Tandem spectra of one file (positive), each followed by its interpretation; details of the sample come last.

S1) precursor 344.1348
280.119(1.000) <C14H18NO5+ (loss of CH2O2 + H2O)>
148.076(0.746) <C9H10NO+>
308.114(0.628) <C15H18NO6+ (loss of 2 H2O)>
136.077(0.604) <C8H10NO+>
165.055(0.555) <C9H9O3+>
123.045(0.468) <C7H7O2+>
147.044(0.343) <C9H7O2+>
105.034(0.336) <C7H5O+>
107.050(0.301) <C7H7O+>
326.125(0.275) <C15H20NO7+ (loss of H2O)>
182.082(0.193) <C9H12NO3+>
161.069(0.132)
309.119(0.129)
119.048(0.127) <C8H7O+>
146.062(0.124) <C9H8NO+>
127.038(0.120) <C6H7O3+>
121.064(0.117) <C8H9O+>
281.121(0.116)
What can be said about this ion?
Likely N-Fructosyl tyrosine, O=C(O)C(Cc1ccc(O)cc1)NCC1(O)OC(CO)C(O)C1O or a close isomer (C15H21NO8, [M+H]+). Class: Carboxylic acids and derivatives. (p = 0.80). Retention time: 0.3 min.
Candidates for C15H21NO8 [M+H]+, with the chance of each: N-(1-deoxy-fructopyranos-1-yl)-tyrosine betaine, O=C(O)C(Cc1ccc(O)cc1)NCC1(O)OCC(O)C(O)C1O: 16%; N-Fructosyl tyrosine, O=C(O)C(Cc1ccc(O)cc1)NCC1(O)OC(CO)C(O)C1O: 16%; O=C(O)C(Cc1ccc(O)cc1)NCC(=O)C(O)C(O)C(O)CO: 4%; not listed: 64%

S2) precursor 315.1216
149.059(1.000) <C9H9O2+ (*CCOC(=O)c1ccccc1)>
105.033(0.360) <C7H5O+ benzoyl>
150.064(0.127)
106.038(0.055)
159.067(0.031)
What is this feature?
Likely Diethylene glycol dibenzoate, O=C(OCCOCCOC(=O)c1ccccc1)c1ccccc1 (C18H18O5, [M+H]+). This scan alone may not settle the call. (p = 0.74). Retention time: 1.9 min.
Candidates for C18H18O5 [M+H]+, with the chance of each: Diethylene glycol dibenzoate, O=C(OCCOCCOC(=O)c1ccccc1)c1ccccc1: 74%; not listed: 26%

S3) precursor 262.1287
122.072(1.000)
216.123(0.643) <C10H18NO4+ (loss of CH2O2)>
144.048(0.472)
198.112(0.265) <C10H16NO3+ (loss of CH2O2 + H2O)>
84.080(0.189) <C5H10N+>
154.088(0.174) <C8H12NO2+>
112.040(0.153) <C5H6NO2+>
244.117(0.130) <C11H18NO5+ (loss of H2O)>
114.093(0.124) <C6H12NO+>
143.058(0.111)
180.103(0.109) <C10H14NO2+ (loss of CH6O4)>
96.044(0.103) <C5H6NO+>
80.050(0.101) <C5H6N+>
81.046(0.099)
87.031(0.096)
72.082(0.094) <C4H10N+>
150.091(0.089) <C9H12NO+>
156.105(0.081)
What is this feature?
C11H20NO6+; most likely C11H19NO6 as [M+H]+. No structure assigned. Class: Carboxylic acids and derivatives. This scan alone may not settle the call. (p = 0.72). Retention time: 0.3 min.

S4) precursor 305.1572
305.158(1.000) <C12H26NaO7+ (precursor)>
137.060(0.242) <C8H9O2+>
122.036(0.024)
What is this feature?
Likely Hexaethylene glycol, OCCOCCOCCOCCOCCOCCO (C12H26O7, [M+Na]+). This ion alone may not settle the call. (p = 0.77). Retention time: 2.2 min.

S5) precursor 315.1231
149.060(1.000) <C9H9O2+>
105.034(0.426) <C7H5O+>
150.062(0.117)
106.038(0.048)
149.096(0.032)
157.084(0.031)
Which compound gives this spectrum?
[M+H]+ of C18H18O5; best candidate, uncertain: Diethylene glycol dibenzoate, O=C(OCCOCCOC(=O)c1ccccc1)c1ccccc1. (p = 0.69). Retention time: 1.5 min.
Candidates for C18H18O5 [M+H]+, with the chance of each: Diethylene glycol dibenzoate, O=C(OCCOCCOC(=O)c1ccccc1)c1ccccc1: 69%; not listed: 31%

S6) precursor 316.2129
149.060(1.000) <C9H9O2+>
216.123(0.832) <C10H18NO4+>
105.034(0.397) <C7H5O+>
159.065(0.271) <C7H11O4+>
316.213(0.179) <C16H30NO5+ (precursor)>
176.091(0.149) <C7H14NO4+>
150.064(0.137)
115.040(0.135) <C5H7O3+>
217.127(0.108)
126.056(0.078) <C6H8NO2+>
99.044(0.058) <C5H7O2+>
85.065(0.056) <C5H9O+>
203.026(0.047)
144.065(0.041) <C6H10NO3+>
192.035(0.041)
84.082(0.040)
106.038(0.038)
160.068(0.038)
Which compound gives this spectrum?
Tentatively COC(=O)CCC(=O)OCCN1C(C)(C)CC(O)CC1(C)C or a related isomer (C16H29NO5, [M+H]+). (p = 0.52). Retention time: 1.8 min.
Candidates for C16H29NO5 [M+H]+, with the chance of each: COC(=O)CCC(=O)OCCN1C(C)(C)CC(O)CC1(C)C: 41%; C=C(CC(=O)OC)OOCCN1C(C)(C)CC(O)CC1(C)C: 7%; COC(=O)CCC(=O)OCCN1C(C)(C)CCC(O)C1(C)C: 5%; not listed: 47%

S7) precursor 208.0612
162.056(1.000) <C9H8NO2+ (loss of CH2O2)>
144.044(0.322) <C9H6NO+ (loss of CH2O2 + H2O)>
105.034(0.209) <C7H5O+>
149.060(0.165) <C9H9O2+ (loss of CHNO2)>
134.058(0.118)
116.050(0.062) <C8H6N+ (loss of C2H4O4)>
148.037(0.061)
119.051(0.054)
163.059(0.047)
Best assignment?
C10H10NO4+; most likely C10H9NO4 as [M+H]+. No structure assigned. Class: Indoles and derivatives. This scan alone may not settle the call. (p = 0.93). Retention time: 1.9 min.
Candidates for C10H9NO4 [M+H]+, with the chance of each: 2-(7-hydroxy-2-oxo-1,3-dihydroindol-3-yl)acetic acid, O=C(O)CC1C(=O)Nc2c(O)cccc21: 12%; 2-(6-hydroxy-2-oxo-1,3-dihydroindol-3-yl)acetic acid, O=C(O)CC1C(=O)Nc2cc(O)ccc21: 4%; 2-(5-hydroxy-2-oxo-1,3-dihydroindol-3-yl)acetic acid, O=C(O)CC1C(=O)Nc2ccc(O)cc21 (in silico): 3%; not listed: 81%

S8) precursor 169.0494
111.007(1.000) <C5H3O3+ (loss of C3H6O)>
141.054(0.314) <C7H9O3+ (loss of CO)>
126.031(0.257)
84.960(0.254)
68.998(0.149) <C3HO2+>
124.015(0.060)
98.039(0.053)
Annotation?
[M+H]+ of C8H8O4; best candidate, uncertain: 2,6-Dimethoxyquinone, COC1=CC(=O)C=C(OC)C1=O. Class: Organooxygen compounds. (p = 0.60). Retention time: 1.9 min.
Candidates for C8H8O4 [M+H]+, with the chance of each: 2,6-Dimethoxyquinone, COC1=CC(=O)C=C(OC)C1=O: 60%; 2,5-Dimethoxy-1,4-benzoquinone, COC1=CC(=O)C(OC)=CC1=O: 14%; 4,5-dimethoxycyclohexa-3,5-diene-1,2-dione, COC1=CC(=O)C(=O)C=C1OC: 5%; 3,5-dimethoxycyclohexa-3,5-diene-1,2-dione, COC1=CC(=O)C(=O)C(OC)=C1: 4%; not listed: 17%

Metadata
Species: Homo sapiens
Acquired on: maXis
Study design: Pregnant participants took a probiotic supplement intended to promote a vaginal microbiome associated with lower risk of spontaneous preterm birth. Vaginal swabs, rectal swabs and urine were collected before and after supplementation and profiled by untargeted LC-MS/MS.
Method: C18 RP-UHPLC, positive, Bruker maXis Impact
Treatment: after probiotic supplement
Clinical group: pregnant
Material: rectal swab
Dataset: Seed - Probiotic Supplement During Pregnancy
